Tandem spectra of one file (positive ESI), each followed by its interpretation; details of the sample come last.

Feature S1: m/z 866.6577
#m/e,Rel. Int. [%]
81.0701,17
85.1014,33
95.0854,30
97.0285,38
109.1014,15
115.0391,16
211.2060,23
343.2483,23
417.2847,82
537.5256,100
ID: Ion C46H92NO13+, likely [M+NH4]+ of C46H88O13; structure open. Likely class: Glycerolipids. Eluted at 12.4 min.
Fragment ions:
- 537.5256 C35H69O3+
- 417.2847 C22H41O7+
- 343.2483 C19H35O5+
- 211.2060 C14H27O+
- 115.0391 C5H7O3+
- 109.1014 C8H13+
- 97.0285 C5H5O2+
- 95.0854 C7H11+
- 85.1014 C6H13+
- 81.0701 C6H9+

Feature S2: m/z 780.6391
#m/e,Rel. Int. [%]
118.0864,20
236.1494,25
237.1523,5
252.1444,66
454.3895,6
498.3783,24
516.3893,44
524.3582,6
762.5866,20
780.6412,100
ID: Low-mass fragments fit 118.0864 C5H12NO2+. Eluted at 12.5 min.

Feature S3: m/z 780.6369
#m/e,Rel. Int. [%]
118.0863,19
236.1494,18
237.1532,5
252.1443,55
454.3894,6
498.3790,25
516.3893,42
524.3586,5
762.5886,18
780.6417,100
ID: Low-mass fragments fit 118.0863 C5H12NO2+. Eluted at 12.5 min.

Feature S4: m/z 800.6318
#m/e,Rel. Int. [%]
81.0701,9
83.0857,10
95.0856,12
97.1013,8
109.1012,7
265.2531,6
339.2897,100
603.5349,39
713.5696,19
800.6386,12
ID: Low-mass fragments fit 109.1012 C8H13+, 97.1013 C7H13+, 95.0856 C7H11+, 83.0857 C6H11+, 81.0701 C6H9+. Eluted at 12.5 min.

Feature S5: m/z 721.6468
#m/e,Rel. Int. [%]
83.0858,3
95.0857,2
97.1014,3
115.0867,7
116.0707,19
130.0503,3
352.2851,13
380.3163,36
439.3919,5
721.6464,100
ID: Low-mass fragments fit 130.0503 C5H8NO3+, 116.0707 C5H10NO2+, 115.0867 C5H11N2O+, 97.1014 C7H13+, 95.0857 C7H11+, 83.0858 C6H11+. Ranked ion formulas (unconfirmed): C44H85N2O5+ (score 0.38, explains 100%). Eluted at 12.5 min.

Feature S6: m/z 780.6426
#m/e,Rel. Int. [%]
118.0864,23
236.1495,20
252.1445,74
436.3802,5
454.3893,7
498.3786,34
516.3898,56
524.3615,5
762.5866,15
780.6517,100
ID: Low-mass fragments fit 118.0864 C5H12NO2+. Eluted at 12.5 min.

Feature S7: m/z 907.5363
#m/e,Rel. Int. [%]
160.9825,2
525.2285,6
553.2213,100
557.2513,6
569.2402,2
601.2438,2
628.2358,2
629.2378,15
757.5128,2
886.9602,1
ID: Best ion formula, uncertain: C55H72N4NaO6+. Eluted at 12.6 min.
Fragment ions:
- 557.2513 C33H34N4NaO3+
Ranked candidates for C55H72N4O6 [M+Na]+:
- Pheophytin-b, C=Cc1c(C)c2cc3nc(c4c5[nH]c(cc6nc(cc1[nH]2)C(C=O)=C6CC)c(C)c5C(=O)C4C(=O)OC)C(CCC(=O)OCC=C(C)CCCC(C)CCCC(C)CCCC(C)C)C3C (0.30)
- something else (0.70)

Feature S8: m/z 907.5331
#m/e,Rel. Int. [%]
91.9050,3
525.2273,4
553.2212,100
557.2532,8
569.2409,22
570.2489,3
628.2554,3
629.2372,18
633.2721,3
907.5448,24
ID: Best ion formula, uncertain: C55H72N4NaO6+. Eluted at 12.6 min.
Fragment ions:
- 907.5448 C55H72N4NaO6+ (precursor)
- 553.2212 C33H30N4NaO3+
Ranked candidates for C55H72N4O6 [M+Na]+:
- Pheophytin-b, C=Cc1c(C)c2cc3nc(c4c5[nH]c(cc6nc(cc1[nH]2)C(C=O)=C6CC)c(C)c5C(=O)C4C(=O)OC)C(CCC(=O)OCC=C(C)CCCC(C)CCCC(C)CCCC(C)C)C3C (0.30)
- something else (0.70)

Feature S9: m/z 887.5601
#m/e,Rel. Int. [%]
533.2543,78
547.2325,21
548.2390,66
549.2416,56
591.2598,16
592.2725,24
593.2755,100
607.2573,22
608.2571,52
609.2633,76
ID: Best ion formula, uncertain: C55H73N4O6+. What was isolated is the M+2 isotope of that ion. Eluted at 12.6 min.

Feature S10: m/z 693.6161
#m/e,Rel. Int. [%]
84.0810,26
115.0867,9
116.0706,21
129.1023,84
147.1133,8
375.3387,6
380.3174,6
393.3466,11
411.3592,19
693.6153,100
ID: Ion C42H81N2O5+, likely [M+H]+ of C42H80N2O5; structure open. Likely class: Carboxylic acids and derivatives. Eluted at 12.6 min.
Fragment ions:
- 693.6153 C42H81N2O5+ (precursor)
- 411.3592 C24H47N2O3+
- 393.3466 C24H45N2O2+
- 380.3174 C23H42NO3+
- 375.3387 C24H43N2O+
- 147.1133 C6H15N2O2+
- 129.1023 C6H13N2O+
- 116.0706 C5H10NO2+
- 115.0867 C5H11N2O+
- 84.0810 C5H10N+
Ranked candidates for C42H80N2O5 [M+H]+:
- CCCCCCCCC=CCCCCCCCC(=O)OC(CCCCCCCCCC)CCCCCCCC(=O)NC(CCCN)C(=O)O (0.14)
- CCCCCCCCC=CCCCCCCCC(=O)OC(CCCCCCCCCCCCCCCC)CC(=O)NC(CCCN)C(=O)O (in silico) (0.07)
- CCCCCCCCCCCCCCCC(CC(=O)NC(CCCN)C(=O)O)OC(=O)CCCCCCCCCC1CC1CCCCCC (0.05)
- something else (0.74)

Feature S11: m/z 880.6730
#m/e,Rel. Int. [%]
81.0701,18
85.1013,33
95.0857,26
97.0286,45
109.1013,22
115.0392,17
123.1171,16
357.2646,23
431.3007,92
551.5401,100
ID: Low-mass fragments fit 123.1171 C9H15+, 115.0392 C5H7O3+, 109.1013 C8H13+, 97.0286 C5H5O2+, 95.0857 C7H11+, 85.1013 C6H13+, 81.0701 C6H9+. Eluted at 12.7 min.

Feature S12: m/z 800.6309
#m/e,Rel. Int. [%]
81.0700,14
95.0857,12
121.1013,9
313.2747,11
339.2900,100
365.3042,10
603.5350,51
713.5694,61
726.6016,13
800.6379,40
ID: Low-mass fragments fit 121.1013 C9H13+, 95.0857 C7H11+, 81.0700 C6H9+. Eluted at 12.7 min.

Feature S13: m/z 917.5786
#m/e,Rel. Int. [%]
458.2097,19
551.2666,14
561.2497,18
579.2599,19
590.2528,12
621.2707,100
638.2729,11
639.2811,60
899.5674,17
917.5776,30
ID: Best ion formula, uncertain: C56H77N4O7+. Eluted at 12.7 min.
Fragment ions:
- 917.5776 C56H77N4O7+ (precursor)
- 899.5674 C56H75N4O6+ (H2O lost)
- 639.2811 C36H39N4O7+
- 638.2729 C36H38N4O7+•
- 621.2707 C36H37N4O6+
- 590.2528 C37H36NO6+
- 579.2599 C34H35N4O5+
- 561.2497 C34H33N4O4+
- 551.2666 C33H35N4O4+

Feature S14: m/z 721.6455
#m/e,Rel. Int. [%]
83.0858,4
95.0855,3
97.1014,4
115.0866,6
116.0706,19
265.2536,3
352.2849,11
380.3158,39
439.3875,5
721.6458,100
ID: Low-mass fragments fit 116.0706 C5H10NO2+, 115.0866 C5H11N2O+, 97.1014 C7H13+, 95.0855 C7H11+, 83.0858 C6H11+. Ranked ion formulas (unconfirmed): C44H85N2O5+ (score 0.37, explains 92%). Eluted at 12.7 min.

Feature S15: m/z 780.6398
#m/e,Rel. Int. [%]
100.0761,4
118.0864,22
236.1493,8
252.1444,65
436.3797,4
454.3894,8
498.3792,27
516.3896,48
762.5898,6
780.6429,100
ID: Low-mass fragments fit 118.0864 C5H12NO2+, 100.0761 C5H10NO+. Eluted at 12.7 min.

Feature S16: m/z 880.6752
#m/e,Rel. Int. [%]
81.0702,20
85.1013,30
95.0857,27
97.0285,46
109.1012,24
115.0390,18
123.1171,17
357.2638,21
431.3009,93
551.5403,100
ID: Low-mass fragments fit 123.1171 C9H15+, 115.0390 C5H7O3+, 109.1012 C8H13+, 97.0285 C5H5O2+, 95.0857 C7H11+, 85.1013 C6H13+, 81.0702 C6H9+. Eluted at 12.8 min.

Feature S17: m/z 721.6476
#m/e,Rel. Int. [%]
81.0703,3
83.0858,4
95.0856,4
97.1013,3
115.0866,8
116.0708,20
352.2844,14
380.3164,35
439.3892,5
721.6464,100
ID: Low-mass fragments fit 116.0708 C5H10NO2+, 115.0866 C5H11N2O+, 97.1013 C7H13+, 95.0856 C7H11+, 83.0858 C6H11+, 81.0703 C6H9+. Ranked ion formulas (unconfirmed): C44H85N2O5+ (score 0.21, explains 87%). Eluted at 12.8 min.

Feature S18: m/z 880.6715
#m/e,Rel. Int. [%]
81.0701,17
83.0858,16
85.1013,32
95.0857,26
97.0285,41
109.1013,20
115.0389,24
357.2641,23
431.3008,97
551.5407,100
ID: Low-mass fragments fit 115.0389 C5H7O3+, 109.1013 C8H13+, 97.0285 C5H5O2+, 95.0857 C7H11+, 85.1013 C6H13+, 83.0858 C6H11+, 81.0701 C6H9+. Eluted at 12.8 min.

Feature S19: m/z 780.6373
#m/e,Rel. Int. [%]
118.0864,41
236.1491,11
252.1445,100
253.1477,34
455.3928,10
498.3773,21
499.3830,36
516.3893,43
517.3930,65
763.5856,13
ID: Low-mass fragments fit 118.0864 C5H12NO2+. Eluted at 12.8 min.

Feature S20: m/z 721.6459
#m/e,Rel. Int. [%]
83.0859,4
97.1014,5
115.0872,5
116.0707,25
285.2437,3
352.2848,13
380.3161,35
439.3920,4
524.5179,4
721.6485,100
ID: Low-mass fragments fit 116.0707 C5H10NO2+, 115.0872 C5H11N2O+, 97.1014 C7H13+, 83.0859 C6H11+. Ranked ion formulas (unconfirmed): C44H85N2O5+ (score 0.37, explains 93%). Eluted at 12.9 min.

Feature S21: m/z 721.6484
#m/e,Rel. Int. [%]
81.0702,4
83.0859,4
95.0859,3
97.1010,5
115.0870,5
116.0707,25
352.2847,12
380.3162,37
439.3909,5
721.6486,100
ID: Low-mass fragments fit 116.0707 C5H10NO2+, 115.0870 C5H11N2O+, 97.1010 C7H13+, 95.0859 C7H11+, 83.0859 C6H11+, 81.0702 C6H9+. Ranked ion formulas (unconfirmed): C44H85N2O5+ (score 0.12, explains 88%). Eluted at 12.9 min.

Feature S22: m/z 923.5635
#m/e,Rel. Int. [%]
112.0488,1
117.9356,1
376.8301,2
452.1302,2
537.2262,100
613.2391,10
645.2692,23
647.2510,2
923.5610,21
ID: Ion C56H76N4NaO6+, likely [M+Na]+ of C56H76N4O6; structure open. Likely class: Tetrapyrroles and derivatives. This ion alone may not settle the call. Eluted at 12.9 min.

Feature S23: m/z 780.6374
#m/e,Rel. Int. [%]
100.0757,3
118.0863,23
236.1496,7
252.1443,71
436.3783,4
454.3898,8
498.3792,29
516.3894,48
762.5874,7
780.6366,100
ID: Best ion formula, uncertain: C46H86NO8+. Eluted at 12.9 min.
Fragment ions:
- 780.6366 C46H86NO8+ (precursor)
- 516.3894 C28H54NO7+
- 498.3792 C28H52NO6+
- 454.3898 C27H52NO4+
- 436.3783 C27H50NO3+
- 252.1443 C10H22NO6+
- 236.1496 C10H22NO5+
- 118.0863 C5H12NO2+
- 100.0757 C5H10NO+

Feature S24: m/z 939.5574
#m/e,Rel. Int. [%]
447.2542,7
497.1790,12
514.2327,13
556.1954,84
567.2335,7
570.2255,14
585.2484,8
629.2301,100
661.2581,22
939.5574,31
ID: Best ion formula, uncertain: C56H76N4NaO7+. This ion alone may not settle the call. Eluted at 12.9 min.
Fragment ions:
- 939.5574 C56H76N4NaO7+ (precursor)
- 567.2335 C33H36NaO7+

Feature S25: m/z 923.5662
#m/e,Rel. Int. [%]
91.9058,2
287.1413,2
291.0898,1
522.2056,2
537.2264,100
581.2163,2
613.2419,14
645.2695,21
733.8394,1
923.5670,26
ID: Ion C56H76N4NaO6+, likely [M+Na]+ of C56H76N4O6; structure open. This ion alone may not settle the call. Eluted at 12.9 min.
Fragment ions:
- 923.5670 C56H76N4NaO6+ (precursor)
- 613.2419 C35H34N4NaO5+

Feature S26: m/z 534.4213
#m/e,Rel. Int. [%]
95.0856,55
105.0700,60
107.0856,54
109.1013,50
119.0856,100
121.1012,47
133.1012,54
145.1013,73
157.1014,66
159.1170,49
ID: Low-mass fragments fit 159.1170 C12H15+, 157.1014 C12H13+, 145.1013 C11H13+, 133.1012 C10H13+, 121.1012 C9H13+, 119.0856 C9H11+, 109.1013 C8H13+, 107.0856 C8H11+, 105.0700 C8H9+, 95.0856 C7H11+. Eluted at 12.9 min.

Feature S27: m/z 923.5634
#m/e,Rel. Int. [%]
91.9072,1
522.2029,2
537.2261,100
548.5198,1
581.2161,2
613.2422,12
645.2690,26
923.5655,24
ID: Best ion formula, uncertain: C56H76N4NaO6+. This ion alone may not settle the call. Eluted at 13.0 min.
Fragment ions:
- 923.5655 C56H76N4NaO6+ (precursor)
- 613.2422 C35H34N4NaO5+

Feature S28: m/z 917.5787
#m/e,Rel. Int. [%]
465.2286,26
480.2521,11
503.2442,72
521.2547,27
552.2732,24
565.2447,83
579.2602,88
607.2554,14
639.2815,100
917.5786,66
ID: Best ion formula, uncertain: C56H77N4O7+. Eluted at 13.0 min.
Fragment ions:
- 917.5786 C56H77N4O7+ (precursor)
- 639.2815 C36H39N4O7+
- 607.2554 C35H35N4O6+
- 579.2602 C34H35N4O5+
- 565.2447 C33H33N4O5+
Ranked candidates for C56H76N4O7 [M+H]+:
- C=Cc1c(C)c2cc3nc(c4c5nc(cc6[nH]c(cc1[nH]2)c(C)c6CC)C(C)=C5C(=O)OC4(OC)C(=O)OC)C(CCC(=O)OCC=C(C)CCCC(C)CCCC(C)CCCC(C)C)C3C (0.27)
- C=Cc1c2[nH]c(c1C)C=C1N=C(C(=C(O)C(=O)OC)C3=NC(=CC4=NC(=C2)C(C)=C4CC)C(C)=C3C(=O)OC)C(CCC(=O)OCC=C(C)CCCC(C)CCCC(C)CCCC(C)C)C1C (0.04)
- something else (0.69)

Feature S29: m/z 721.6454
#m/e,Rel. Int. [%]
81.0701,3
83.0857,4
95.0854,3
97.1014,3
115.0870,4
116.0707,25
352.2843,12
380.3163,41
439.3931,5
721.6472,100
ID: Low-mass fragments fit 116.0707 C5H10NO2+, 115.0870 C5H11N2O+, 97.1014 C7H13+, 95.0854 C7H11+, 83.0857 C6H11+, 81.0701 C6H9+. Ranked ion formulas (unconfirmed): C44H85N2O5+ (score 0.32, explains 88%). Eluted at 13.0 min.

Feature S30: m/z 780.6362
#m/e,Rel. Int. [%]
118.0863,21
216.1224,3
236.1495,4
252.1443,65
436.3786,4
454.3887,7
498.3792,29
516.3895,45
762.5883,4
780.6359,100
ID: Best ion formula, uncertain: C46H86NO8+. Eluted at 13.1 min.
Fragment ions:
- 780.6359 C46H86NO8+ (precursor)
- 516.3895 C28H54NO7+
- 498.3792 C28H52NO6+
- 454.3887 C27H52NO4+
- 436.3786 C27H50NO3+
- 252.1443 C10H22NO6+
- 236.1495 C10H22NO5+
- 216.1224 C10H18NO4+
- 118.0863 C5H12NO2+

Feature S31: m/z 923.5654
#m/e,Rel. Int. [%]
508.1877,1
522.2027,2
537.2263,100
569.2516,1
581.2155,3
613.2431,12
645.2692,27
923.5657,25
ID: Ion C56H76N4NaO6+, likely [M+Na]+ of C56H76N4O6; structure open. Likely class: Tetrapyrroles and derivatives. This ion alone may not settle the call. Eluted at 13.1 min.
Fragment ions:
- 923.5657 C56H76N4NaO6+ (precursor)
- 613.2431 C35H34N4NaO5+

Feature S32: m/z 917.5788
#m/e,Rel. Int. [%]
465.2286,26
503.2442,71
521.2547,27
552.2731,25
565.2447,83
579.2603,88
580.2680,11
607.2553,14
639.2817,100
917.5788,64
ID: Best ion formula, uncertain: C56H77N4O7+. Eluted at 13.1 min.
Fragment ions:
- 917.5788 C56H77N4O7+ (precursor)
- 639.2817 C36H39N4O7+
- 607.2553 C35H35N4O6+
- 580.2680 C36H38NO6+
- 579.2603 C34H35N4O5+
- 565.2447 C33H33N4O5+
Ranked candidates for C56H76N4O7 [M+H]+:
- C=Cc1c(C)c2cc3nc(c4c5nc(cc6[nH]c(cc1[nH]2)c(C)c6CC)C(C)=C5C(=O)OC4(OC)C(=O)OC)C(CCC(=O)OCC=C(C)CCCC(C)CCCC(C)CCCC(C)C)C3C (0.27)
- C=Cc1c2[nH]c(c1C)C=C1N=C(C(=C(O)C(=O)OC)C3=NC(=CC4=NC(=C2)C(C)=C4CC)C(C)=C3C(=O)OC)C(CCC(=O)OCC=C(C)CCCC(C)CCCC(C)CCCC(C)C)C1C (0.04)
- something else (0.69)

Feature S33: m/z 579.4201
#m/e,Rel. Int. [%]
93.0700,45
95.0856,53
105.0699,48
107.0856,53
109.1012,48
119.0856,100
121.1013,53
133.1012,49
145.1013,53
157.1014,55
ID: Ranked ion formulas (unconfirmed): C41H55O2+ (score 0.82, explains 100%). The first would be C41H54O2 as [M+H]+. Under C41H55O2+: assigned ions: 157.1014 C12H13+, 145.1013 C11H13+, 133.1012 C10H13+, 121.1013 C9H13+, 119.0856 C9H11+, 109.1012 C8H13+, 107.0856 C8H11+, 105.0699 C8H9+, 95.0856 C7H11+, 93.0700 C7H9+. Eluted at 13.1 min.

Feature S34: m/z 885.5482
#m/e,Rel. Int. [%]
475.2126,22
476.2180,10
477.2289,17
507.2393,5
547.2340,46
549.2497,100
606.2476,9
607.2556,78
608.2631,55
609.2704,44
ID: Best ion formula, uncertain: C45H83NaO13P+. The call may need more than this one scan. Eluted at 13.1 min.

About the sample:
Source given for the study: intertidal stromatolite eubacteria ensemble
Acquired on: Q Exactive
Preparation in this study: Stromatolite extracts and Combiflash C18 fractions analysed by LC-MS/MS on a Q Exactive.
Run details: flag: 10; material: stromatolite; setting: intertidal pool
Title: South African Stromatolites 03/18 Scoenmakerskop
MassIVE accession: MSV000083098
